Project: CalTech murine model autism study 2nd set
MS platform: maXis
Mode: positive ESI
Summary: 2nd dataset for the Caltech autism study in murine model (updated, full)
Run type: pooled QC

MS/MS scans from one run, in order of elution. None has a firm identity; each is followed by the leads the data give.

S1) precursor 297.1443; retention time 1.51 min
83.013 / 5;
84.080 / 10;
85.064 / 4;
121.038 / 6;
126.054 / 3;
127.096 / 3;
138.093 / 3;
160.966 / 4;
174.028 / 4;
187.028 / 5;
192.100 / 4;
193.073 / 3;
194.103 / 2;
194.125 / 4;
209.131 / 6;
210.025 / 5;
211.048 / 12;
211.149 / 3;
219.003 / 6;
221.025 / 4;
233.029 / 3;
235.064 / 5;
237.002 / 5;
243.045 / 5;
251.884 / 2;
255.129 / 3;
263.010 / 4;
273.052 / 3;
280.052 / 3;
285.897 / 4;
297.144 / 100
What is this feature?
The ion is C14H21N2O5+. A better scan would help confirm this.

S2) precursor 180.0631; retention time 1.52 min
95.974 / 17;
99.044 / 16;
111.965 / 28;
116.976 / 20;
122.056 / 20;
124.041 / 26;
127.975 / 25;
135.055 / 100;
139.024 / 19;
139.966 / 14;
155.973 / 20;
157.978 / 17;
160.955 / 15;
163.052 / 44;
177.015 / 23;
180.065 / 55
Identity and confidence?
The ion is C7H11NNaO3+. This ion alone may not settle the call. Much of the strong signal is not assigned to this ion.

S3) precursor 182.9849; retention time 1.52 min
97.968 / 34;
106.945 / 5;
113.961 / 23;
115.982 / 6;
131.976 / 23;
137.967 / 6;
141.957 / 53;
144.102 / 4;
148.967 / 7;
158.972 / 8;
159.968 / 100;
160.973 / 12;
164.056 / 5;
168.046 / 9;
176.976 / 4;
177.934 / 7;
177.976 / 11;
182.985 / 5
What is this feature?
Reads as inorganic or metal-containing ion.

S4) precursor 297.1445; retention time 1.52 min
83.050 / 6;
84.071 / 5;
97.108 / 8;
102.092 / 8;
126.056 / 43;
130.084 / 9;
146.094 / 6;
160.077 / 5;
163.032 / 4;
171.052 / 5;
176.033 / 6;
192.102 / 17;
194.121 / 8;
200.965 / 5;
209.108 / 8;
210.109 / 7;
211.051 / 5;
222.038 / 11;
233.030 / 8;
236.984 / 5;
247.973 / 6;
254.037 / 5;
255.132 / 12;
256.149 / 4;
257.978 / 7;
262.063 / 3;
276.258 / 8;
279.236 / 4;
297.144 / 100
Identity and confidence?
The ion is C14H21N2O5+. A better scan would help confirm this.

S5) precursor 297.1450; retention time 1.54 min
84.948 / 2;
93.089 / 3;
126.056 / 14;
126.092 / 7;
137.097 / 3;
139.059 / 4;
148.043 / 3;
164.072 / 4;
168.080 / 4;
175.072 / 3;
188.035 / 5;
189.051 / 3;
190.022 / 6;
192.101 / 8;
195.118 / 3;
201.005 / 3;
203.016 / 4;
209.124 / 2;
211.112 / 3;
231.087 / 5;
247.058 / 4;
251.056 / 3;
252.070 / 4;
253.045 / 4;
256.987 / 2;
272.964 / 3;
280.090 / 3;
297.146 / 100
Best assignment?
The ion is C14H21N2O5+. A better scan would help confirm this.

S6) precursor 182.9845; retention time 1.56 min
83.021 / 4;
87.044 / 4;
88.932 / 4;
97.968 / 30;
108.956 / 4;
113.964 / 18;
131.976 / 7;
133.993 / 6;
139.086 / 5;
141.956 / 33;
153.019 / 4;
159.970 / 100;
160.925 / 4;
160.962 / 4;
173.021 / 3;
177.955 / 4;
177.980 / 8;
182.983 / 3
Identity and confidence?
Reads as inorganic or metal-containing ion.

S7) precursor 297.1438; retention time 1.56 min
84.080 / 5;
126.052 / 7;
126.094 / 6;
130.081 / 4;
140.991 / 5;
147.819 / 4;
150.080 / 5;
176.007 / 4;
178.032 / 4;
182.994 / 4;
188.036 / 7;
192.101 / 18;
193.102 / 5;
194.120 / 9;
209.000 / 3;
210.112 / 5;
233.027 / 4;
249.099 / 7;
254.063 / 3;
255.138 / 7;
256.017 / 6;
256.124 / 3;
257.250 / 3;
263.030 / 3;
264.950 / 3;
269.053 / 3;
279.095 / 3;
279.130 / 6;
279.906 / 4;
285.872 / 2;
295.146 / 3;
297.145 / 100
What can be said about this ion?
The ion is C14H21N2O5+. A better scan would help confirm this.

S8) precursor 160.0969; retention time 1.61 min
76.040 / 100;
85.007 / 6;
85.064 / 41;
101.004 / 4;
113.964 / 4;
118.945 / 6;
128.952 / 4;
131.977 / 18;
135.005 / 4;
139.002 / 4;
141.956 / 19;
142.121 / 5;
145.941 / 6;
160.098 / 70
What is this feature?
Likely formula C7H13NO3 ([M+H]+, ion C7H14NO3+). A better scan would help confirm this.

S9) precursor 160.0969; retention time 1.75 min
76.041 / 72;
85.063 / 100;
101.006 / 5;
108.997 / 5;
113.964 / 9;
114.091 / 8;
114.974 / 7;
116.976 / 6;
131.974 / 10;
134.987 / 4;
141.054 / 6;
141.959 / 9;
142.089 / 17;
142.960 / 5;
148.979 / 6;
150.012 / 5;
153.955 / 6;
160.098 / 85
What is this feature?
Ion formula probably C7H14NO3+. A better scan would help confirm this.

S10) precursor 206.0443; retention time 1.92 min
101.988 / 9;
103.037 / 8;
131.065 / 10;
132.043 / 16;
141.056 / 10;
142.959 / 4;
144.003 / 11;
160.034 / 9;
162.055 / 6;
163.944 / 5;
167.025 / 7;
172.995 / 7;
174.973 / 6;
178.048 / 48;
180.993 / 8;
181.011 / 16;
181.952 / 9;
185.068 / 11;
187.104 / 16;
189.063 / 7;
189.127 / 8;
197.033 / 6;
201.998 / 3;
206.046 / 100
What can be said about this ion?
Ion formula probably C10H8NO4+.

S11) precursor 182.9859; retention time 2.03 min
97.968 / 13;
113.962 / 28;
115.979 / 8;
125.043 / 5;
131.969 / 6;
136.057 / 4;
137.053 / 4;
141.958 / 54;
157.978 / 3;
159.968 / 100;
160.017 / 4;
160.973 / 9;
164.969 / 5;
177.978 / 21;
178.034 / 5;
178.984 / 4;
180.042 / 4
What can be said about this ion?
Reads as inorganic or metal-containing ion.

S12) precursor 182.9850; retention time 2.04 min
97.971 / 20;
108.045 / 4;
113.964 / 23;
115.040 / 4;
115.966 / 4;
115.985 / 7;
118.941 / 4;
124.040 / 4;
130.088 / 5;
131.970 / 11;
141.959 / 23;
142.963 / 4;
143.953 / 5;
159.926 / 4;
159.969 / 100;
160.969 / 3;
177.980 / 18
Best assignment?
Reads as inorganic or metal-containing ion.

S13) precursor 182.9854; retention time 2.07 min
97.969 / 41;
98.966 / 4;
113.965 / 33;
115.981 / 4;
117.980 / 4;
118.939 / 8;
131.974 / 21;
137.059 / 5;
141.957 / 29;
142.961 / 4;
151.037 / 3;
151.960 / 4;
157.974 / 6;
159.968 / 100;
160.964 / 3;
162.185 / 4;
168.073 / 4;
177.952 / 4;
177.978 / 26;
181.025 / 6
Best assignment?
Reads as inorganic or metal-containing ion.

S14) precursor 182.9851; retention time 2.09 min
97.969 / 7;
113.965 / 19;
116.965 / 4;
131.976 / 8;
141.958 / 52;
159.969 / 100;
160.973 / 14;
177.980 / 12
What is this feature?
Reads as inorganic or metal-containing ion.

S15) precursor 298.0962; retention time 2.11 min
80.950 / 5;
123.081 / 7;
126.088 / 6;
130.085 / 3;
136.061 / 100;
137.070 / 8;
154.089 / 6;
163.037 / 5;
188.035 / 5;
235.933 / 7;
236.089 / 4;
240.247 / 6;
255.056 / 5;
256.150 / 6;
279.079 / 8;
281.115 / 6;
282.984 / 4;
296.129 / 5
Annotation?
Fragment formulas: 136.061 C5H6N5+, 123.081 C8H11O+. Tentatively 5'-methylthioadenosine, CSCC1OC(n2cnc3c(N)ncnc32)C(O)C1O or a related isomer (C11H15N5O3S, [M+H]+).
Possible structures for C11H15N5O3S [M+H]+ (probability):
5'-methylthioadenosine, CSCC1OC(n2cnc3c(N)ncnc32)C(O)C1O (0.43)
CC1(n2cnc3c(N)ncnc32)OC(CO)C(O)C1S (0.05)
CSC1C(O)C(CO)OC1n1cnc2c(N)ncnc21 (0.05)
something else (0.47)
